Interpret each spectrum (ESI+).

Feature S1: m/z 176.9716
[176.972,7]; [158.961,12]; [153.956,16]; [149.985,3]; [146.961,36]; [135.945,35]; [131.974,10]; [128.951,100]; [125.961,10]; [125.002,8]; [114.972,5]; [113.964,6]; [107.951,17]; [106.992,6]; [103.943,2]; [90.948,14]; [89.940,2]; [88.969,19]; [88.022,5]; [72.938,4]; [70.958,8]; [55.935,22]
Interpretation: Likely inorganic or metal-containing ion. Confidence 0.80. RT 6 s.

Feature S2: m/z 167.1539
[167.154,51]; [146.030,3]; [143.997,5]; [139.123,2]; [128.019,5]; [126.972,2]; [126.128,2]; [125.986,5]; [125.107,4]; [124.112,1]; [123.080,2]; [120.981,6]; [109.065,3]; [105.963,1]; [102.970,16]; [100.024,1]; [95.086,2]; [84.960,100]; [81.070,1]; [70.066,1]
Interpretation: Ion formula probably C10H19N2+. The call may need more than this one scan. Some main peaks are unassigned, so the spectrum may be mixed. RT 6 s.

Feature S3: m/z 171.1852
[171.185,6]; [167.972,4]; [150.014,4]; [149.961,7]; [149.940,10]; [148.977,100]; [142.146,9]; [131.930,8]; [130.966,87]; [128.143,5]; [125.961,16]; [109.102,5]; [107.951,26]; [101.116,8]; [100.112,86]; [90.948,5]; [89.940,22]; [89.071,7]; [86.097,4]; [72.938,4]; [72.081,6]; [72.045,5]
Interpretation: Ion formula C10H23N2+; adduct and structure open. A better scan would help confirm this. Some main peaks are unassigned, so the spectrum may be mixed. RT 6 s.

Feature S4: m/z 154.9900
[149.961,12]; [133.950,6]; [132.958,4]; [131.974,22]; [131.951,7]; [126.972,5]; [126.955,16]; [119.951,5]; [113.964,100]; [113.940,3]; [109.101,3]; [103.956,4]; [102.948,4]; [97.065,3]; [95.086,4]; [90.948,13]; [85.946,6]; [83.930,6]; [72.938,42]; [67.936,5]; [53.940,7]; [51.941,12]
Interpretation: Likely inorganic or metal-containing ion. Confidence 0.80. RT 7 s.

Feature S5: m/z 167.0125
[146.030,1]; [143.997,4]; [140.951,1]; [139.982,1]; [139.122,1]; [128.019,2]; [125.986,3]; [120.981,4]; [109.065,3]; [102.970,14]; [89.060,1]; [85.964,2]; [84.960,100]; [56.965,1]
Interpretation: Likely inorganic or metal-containing ion. Confidence 0.80. RT 7 s.

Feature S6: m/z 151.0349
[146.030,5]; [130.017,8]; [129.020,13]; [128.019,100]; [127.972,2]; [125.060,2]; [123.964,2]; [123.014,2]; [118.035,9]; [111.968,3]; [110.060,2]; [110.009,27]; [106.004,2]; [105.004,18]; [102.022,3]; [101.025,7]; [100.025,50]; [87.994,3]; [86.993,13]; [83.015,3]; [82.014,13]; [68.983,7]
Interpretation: Probably not a sample metabolite as such: magnesium adduct ion, MgC5H7N2O2+. Confidence 0.79. RT 8 s.

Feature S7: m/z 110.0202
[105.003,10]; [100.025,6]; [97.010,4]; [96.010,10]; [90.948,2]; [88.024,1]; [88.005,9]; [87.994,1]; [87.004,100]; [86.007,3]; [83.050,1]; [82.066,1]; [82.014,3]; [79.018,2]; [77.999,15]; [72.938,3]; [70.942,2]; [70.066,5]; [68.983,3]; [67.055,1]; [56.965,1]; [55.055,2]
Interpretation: Probably not a sample metabolite as such: magnesium adduct ion, MgC2H4N3O+. A better scan would help confirm this. Confidence 0.89. RT 9 s.

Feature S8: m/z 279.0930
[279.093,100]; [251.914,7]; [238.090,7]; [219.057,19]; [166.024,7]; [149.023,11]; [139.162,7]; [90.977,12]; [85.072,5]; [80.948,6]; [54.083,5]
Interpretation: Ion formula probably C18H16OP+. A better scan would help confirm this. RT 10 s.

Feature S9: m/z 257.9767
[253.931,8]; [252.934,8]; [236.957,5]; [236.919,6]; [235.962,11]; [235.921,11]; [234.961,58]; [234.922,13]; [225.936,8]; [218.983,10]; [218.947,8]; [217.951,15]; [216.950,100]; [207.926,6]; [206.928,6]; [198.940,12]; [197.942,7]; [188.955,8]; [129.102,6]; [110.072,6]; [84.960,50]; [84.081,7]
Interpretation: Likely inorganic or metal-containing ion. Confidence 0.80. RT 12 s.

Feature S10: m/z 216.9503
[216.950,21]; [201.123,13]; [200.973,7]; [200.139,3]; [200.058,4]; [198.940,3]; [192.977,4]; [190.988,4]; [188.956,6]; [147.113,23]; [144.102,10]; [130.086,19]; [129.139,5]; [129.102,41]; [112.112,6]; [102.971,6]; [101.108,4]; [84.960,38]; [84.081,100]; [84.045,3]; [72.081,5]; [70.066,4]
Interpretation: Unknown. RT 13 s.

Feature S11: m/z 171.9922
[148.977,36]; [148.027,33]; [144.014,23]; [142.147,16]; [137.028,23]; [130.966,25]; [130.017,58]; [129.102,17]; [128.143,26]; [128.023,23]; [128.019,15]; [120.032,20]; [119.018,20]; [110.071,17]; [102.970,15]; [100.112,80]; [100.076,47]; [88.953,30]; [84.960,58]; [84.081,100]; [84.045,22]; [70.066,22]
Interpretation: Likely inorganic or metal-containing ion. A better scan would help confirm this. Confidence 0.78. RT 13 s.

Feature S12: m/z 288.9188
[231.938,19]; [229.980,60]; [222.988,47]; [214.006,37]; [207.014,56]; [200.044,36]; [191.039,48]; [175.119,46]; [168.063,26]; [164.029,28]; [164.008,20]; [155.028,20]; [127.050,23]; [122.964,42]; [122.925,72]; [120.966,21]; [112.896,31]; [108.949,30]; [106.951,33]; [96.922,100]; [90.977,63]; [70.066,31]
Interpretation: Likely inorganic or metal-containing ion. Confidence 0.80. RT 14 s.

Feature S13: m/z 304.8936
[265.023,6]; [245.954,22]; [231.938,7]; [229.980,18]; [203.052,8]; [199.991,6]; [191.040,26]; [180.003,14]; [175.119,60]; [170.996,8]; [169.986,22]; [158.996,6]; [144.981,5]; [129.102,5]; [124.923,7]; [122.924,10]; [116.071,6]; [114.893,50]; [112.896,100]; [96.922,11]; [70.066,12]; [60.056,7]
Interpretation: Likely inorganic or metal-containing ion. A better scan would help confirm this. Confidence 0.54. RT 14 s.

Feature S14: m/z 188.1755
[188.175,19] C9H22N3O+ precursor; [172.060,5]; [171.149,21] C9H19N2O+; [147.025,9]; [130.097,7] C5H12N3O+; [130.086,18]; [130.050,8]; [129.102,7] C6H13N2O+ from *CNCCCNC(C)=O; [126.055,5]; [117.102,8] C5H13N2O+ from *NCCCNC(C)=O; [116.071,6]; [114.893,4]; [112.896,5]; [100.076,49] C5H10NO+ from *CCCNC(C)=O; [84.081,25] C5H10N+; [84.045,13] C4H6NO+; [76.076,9] C3H10NO+; [74.072,4]; [72.081,100] C4H10N+ from *CCCCN; [70.066,19] C4H8N+; [60.081,7] C3H10N+; [55.055,4]
Interpretation: [M+H]+ of C9H21N3O, probably N1-Acetylspermidine, CC(=O)NCCCNCCCCN. Class: Carboximidic acids and derivatives. Confidence 0.77. RT 14 s.
Possible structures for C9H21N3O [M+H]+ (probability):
- N1-Acetylspermidine, CC(=O)NCCCNCCCCN 77%
- N8-Acetylspermidine, CC(=O)NCCCCNCCCN 3%
- something else 20%

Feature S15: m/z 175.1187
[175.119,72] C6H15N4O2+ precursor; [159.076,31]; [158.092,20] C6H12N3O2+; [157.108,4] C6H13N4O+; [140.070,4]; [134.045,21]; [130.097,22] C5H12N3O+; [117.074,4]; [116.071,65] C5H10NO2+ from *CCCC(N)C(=O)O; [116.034,8]; [115.087,8] C5H11N2O+; [114.055,5] C5H8NO2+; [113.071,21] C5H9N2O+; [112.087,7] C5H10N3+; [98.060,5] C5H8NO+; [88.040,25] C3H6NO2+; [87.044,6] C4H7O2+; [74.024,6] C2H4NO2+; [72.081,38] C4H10N+; [71.069,4]; [70.066,100] C4H8N+; [60.056,62]
Interpretation: [M+H]+ of C6H14N4O2, probably Arginine, NC(N)=NCCCC(N)C(=O)O. Class: Carboxylic acids and derivatives. Confidence 0.80. RT 15 s.
Possible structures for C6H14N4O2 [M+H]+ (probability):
- Arginine, NC(N)=NCCCC(N)C(=O)O 80%
- something else 20%

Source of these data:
Organism: Homo sapiens
Instrument: Q Exactive
Study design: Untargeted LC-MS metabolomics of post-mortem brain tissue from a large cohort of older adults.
Sample: material: brain tissue
Title: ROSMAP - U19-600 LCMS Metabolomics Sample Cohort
Tags: brain
